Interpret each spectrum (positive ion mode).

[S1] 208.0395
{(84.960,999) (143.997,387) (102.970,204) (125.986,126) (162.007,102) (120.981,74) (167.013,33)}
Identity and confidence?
Reads as calcium adduct ion (CaC7H10N3O2+). Estimated probability 0.80. It comes off at 1987 s.

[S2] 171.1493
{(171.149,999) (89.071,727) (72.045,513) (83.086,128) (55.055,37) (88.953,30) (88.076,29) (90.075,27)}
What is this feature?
C9H19N2O+; most likely C9H18N2O as [M+H]+. No structure assigned. Estimated probability 0.89. It comes off at 1990 s.
Annotated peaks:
- 55.055 C4H7+
- 72.045 C3H6NO+ (loss of C6H13N)
- 83.086 C6H11+ (loss of C3H8N2O)
- 89.071 C3H9N2O+ (loss of C6H10)
- 171.149 C9H19N2O+ (precursor)
Chance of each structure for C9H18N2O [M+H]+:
- 0.14 3-Cyclohexyl-1,1-dimethylurea, CN(C)C(=O)NC1CCCCC1
- 0.86 something else

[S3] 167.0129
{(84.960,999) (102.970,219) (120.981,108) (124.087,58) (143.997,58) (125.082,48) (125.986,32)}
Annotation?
Reads as inorganic or metal-containing ion. Estimated probability 0.80. It comes off at 1977 s.

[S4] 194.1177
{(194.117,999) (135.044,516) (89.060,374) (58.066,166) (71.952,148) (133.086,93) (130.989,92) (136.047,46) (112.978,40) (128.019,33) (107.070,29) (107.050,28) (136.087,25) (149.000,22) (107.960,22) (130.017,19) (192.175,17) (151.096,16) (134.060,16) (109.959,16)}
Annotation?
Composition C11H16NO2+; not identified further. A better scan would help confirm this. Estimated probability 0.98. It comes off at 1991 s.
Annotated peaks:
- 58.066 C3H8N+
- 107.050 C7H7O+ (loss of C4H9NO)
- 135.044 C8H7O2+ (loss of C3H9N)
- 194.117 C11H16NO2+ (precursor)
Chance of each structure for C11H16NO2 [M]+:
- 0.37 (4-carboxyphenyl)methyl-trimethylazanium, C[N+](C)(C)Cc1ccc(C(=O)O)cc1
- 0.63 something else

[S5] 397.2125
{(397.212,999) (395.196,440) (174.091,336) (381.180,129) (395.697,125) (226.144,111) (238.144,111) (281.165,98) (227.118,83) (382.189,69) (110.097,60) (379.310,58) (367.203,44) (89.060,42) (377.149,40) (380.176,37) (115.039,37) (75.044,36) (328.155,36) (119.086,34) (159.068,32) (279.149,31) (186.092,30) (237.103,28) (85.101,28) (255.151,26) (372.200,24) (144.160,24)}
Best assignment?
C23H29N2O4+; most likely C23H28N2O4 as [M+H]+. No structure assigned. Estimated probability 0.96. It comes off at 1981 s.
Annotated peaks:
- 75.044 C3H7O2+
- 85.101 C6H13+
- 110.097 C7H12N+
- 115.039 C5H7O3+
- 119.086 C9H11+
- 174.091 C11H12NO+
- 186.092 C12H12NO+
- 226.144 C12H20NO3+
- 227.118 C14H15N2O+
- 237.103 C15H13N2O+
- 238.144 C13H20NO3+
- 255.151 C16H19N2O+
- 279.149 C18H19N2O+
- 281.165 C18H21N2O+
- 328.155 C19H22NO4+ (loss of C4H7N)
- 367.203 C22H27N2O3+ (loss of CH2O)
- 381.180 C22H25N2O4+ (loss of CH4)
- 382.189 C22H26N2O4+•
- 397.212 C23H29N2O4+ (precursor)
Chance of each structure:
- 0.08 Paynantheine, C=CC1CN2CCc3c([nH]c4cccc(OC)c34)C2CC1C(=COC)C(=O)OC as [M+H]+
- 0.08 7-Hydroxymitragynine, CCC1CN2CCC3(O)C(=Nc4cccc(OC)c43)C2CC1C(=COC)C(=O)OC as [M+H-H2O]+
- 0.84 something else

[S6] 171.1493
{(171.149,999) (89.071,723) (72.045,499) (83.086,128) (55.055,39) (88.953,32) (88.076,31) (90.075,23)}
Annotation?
C9H19N2O+; most likely C9H18N2O as [M+H]+. No structure assigned. Estimated probability 0.90. It comes off at 1978 s.
Annotated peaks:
- 55.055 C4H7+
- 72.045 C3H6NO+ (loss of C6H13N)
- 83.086 C6H11+ (loss of C3H8N2O)
- 88.076 C4H10NO+ (loss of C5H9N)
- 89.071 C3H9N2O+ (loss of C6H10)
- 171.149 C9H19N2O+ (precursor)
Chance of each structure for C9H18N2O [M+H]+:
- 0.14 3-Cyclohexyl-1,1-dimethylurea, CN(C)C(=O)NC1CCCCC1
- 0.86 something else

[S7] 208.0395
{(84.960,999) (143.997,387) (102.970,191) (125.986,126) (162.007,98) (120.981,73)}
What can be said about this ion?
Reads as calcium adduct ion (CaC7H10N3O2+). Estimated probability 0.80. It comes off at 1976 s.

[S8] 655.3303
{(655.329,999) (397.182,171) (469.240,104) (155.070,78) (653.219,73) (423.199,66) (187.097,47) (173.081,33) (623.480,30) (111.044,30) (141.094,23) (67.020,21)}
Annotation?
Ranked ion formulas (unconfirmed): C31H52NaO13+, score 0.22. It comes off at 1979 s.

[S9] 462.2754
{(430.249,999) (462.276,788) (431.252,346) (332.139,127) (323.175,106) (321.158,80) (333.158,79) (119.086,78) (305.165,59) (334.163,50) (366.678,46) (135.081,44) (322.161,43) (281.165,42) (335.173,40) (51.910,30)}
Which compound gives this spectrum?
Tentative composition C28H36N3O3+. Estimated probability 0.86. It comes off at 1980 s.
Annotated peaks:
- 119.086 C9H11+
- 135.081 C9H11O+
- 281.165 C18H21N2O+
- 305.165 C20H21N2O+
- 323.175 C20H23N2O2+
- 332.139 C20H18N3O2+
- 333.158 C21H21N2O2+
- 430.249 C27H32N3O2+ (loss of CH4O)
- 462.276 C28H36N3O3+ (precursor)

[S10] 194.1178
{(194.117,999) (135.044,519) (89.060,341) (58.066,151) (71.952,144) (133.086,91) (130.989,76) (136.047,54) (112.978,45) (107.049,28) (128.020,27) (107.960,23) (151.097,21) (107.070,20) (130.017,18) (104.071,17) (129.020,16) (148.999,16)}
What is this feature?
Composition C11H16NO2+; not identified further. A better scan would help confirm this. Estimated probability 0.98. It comes off at 1975 s.
Annotated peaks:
- 58.066 C3H8N+
- 107.049 C7H7O+ (loss of C4H9NO)
- 135.044 C8H7O2+ (loss of C3H9N)
- 194.117 C11H16NO2+ (precursor)
Chance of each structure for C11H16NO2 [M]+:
- 0.37 (4-carboxyphenyl)methyl-trimethylazanium, C[N+](C)(C)Cc1ccc(C(=O)O)cc1
- 0.63 something else

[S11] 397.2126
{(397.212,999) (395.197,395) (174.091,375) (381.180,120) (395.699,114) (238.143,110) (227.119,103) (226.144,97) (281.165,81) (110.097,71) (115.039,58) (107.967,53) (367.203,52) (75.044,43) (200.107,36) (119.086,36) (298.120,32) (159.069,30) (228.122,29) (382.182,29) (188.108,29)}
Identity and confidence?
C23H29N2O4+; most likely C23H28N2O4 as [M+H]+. No structure assigned. Estimated probability 0.92. It comes off at 1992 s.
Annotated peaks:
- 75.044 C3H7O2+
- 110.097 C7H12N+
- 115.039 C5H7O3+
- 119.086 C9H11+
- 174.091 C11H12NO+
- 188.108 C12H14NO+
- 200.107 C13H14NO+
- 226.144 C12H20NO3+
- 227.119 C14H15N2O+
- 238.143 C13H20NO3+
- 281.165 C18H21N2O+
- 367.203 C22H27N2O3+ (loss of CH2O)
- 381.180 C22H25N2O4+ (loss of CH4)
- 397.212 C23H29N2O4+ (precursor)
Chance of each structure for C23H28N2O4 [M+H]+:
- 0.31 Paynantheine, C=CC1CN2CCc3c([nH]c4cccc(OC)c34)C2CC1C(=COC)C(=O)OC
- 0.69 something else

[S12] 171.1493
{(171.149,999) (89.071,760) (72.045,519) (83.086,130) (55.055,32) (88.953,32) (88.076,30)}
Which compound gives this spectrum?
C9H19N2O+; most likely C9H18N2O as [M+H]+. No structure assigned. Estimated probability 0.90. It comes off at 1986 s.
Annotated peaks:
- 55.055 C4H7+
- 72.045 C3H6NO+ (loss of C6H13N)
- 83.086 C6H11+ (loss of C3H8N2O)
- 89.071 C3H9N2O+ (loss of C6H10)
- 171.149 C9H19N2O+ (precursor)
Chance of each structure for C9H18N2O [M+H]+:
- 0.14 3-Cyclohexyl-1,1-dimethylurea, CN(C)C(=O)NC1CCCCC1
- 0.86 something else

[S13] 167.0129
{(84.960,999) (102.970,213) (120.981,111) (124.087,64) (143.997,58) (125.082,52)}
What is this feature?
Reads as inorganic or metal-containing ion. Estimated probability 0.80. It comes off at 1985 s.

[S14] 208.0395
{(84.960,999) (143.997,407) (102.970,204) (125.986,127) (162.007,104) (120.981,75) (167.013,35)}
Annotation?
Reads as calcium adduct ion (CaC7H10N3O2+). Estimated probability 0.80. It comes off at 1991 s.

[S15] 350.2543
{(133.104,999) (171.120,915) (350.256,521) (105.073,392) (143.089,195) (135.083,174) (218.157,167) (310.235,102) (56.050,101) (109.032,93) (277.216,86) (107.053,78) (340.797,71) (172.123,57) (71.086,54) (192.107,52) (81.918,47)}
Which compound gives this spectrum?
Fragments with one fitting formula: 71.086 C5H11+, 56.050 C3H6N+. It comes off at 1975 s.

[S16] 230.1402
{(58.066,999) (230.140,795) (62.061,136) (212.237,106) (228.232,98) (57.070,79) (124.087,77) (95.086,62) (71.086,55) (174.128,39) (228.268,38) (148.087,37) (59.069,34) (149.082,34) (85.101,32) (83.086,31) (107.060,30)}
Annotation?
Tentative composition C12H16N5+. Estimated probability 0.64. It comes off at 1993 s.
Annotated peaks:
- 57.070 C4H9+
- 58.066 C3H8N+
- 71.086 C5H11+
- 95.086 C7H11+
- 124.087 C6H10N3+
- 230.140 C12H16N5+ (precursor)
Chance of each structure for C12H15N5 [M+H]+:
- 0.12 Cc1cc(C)nc(Nc2nc(C)cc(C)n2)n1
- 0.12 Cc1cc(Nc2cc(C)nc(C)n2)nc(C)n1
- 0.04 Cc1cc(Nc2nc(C)cc(C)n2)nc(C)n1 (in silico)
- 0.72 something else

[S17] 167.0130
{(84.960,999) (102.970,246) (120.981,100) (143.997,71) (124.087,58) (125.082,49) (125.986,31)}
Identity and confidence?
Reads as inorganic or metal-containing ion. Estimated probability 0.80. It comes off at 1993 s.

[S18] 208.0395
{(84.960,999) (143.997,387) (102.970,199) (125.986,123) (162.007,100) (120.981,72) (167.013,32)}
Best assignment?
Reads as calcium adduct ion (CaC7H10N3O2+). Estimated probability 0.80. It comes off at 1979 s.

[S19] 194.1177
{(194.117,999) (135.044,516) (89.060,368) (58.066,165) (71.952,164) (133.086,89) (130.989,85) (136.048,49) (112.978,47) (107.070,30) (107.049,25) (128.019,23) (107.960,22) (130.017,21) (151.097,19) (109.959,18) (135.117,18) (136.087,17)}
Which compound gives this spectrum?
Composition C11H16NO2+; not identified further. A better scan would help confirm this. Estimated probability 0.98. It comes off at 1983 s.
Annotated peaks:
- 58.066 C3H8N+
- 107.049 C7H7O+ (loss of C4H9NO)
- 135.044 C8H7O2+ (loss of C3H9N)
- 194.117 C11H16NO2+ (precursor)
Chance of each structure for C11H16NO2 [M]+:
- 0.37 (4-carboxyphenyl)methyl-trimethylazanium, C[N+](C)(C)Cc1ccc(C(=O)O)cc1
- 0.63 something else

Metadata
Organism: Mitragyna speciosa
MS platform: Q Exactive Plus
This injection: method: positive mode, Q Exactive Plus; strain: red vein; material: leaf
Data set: Mitragyna speciosa alkaloid fraction from MeOH crude extract
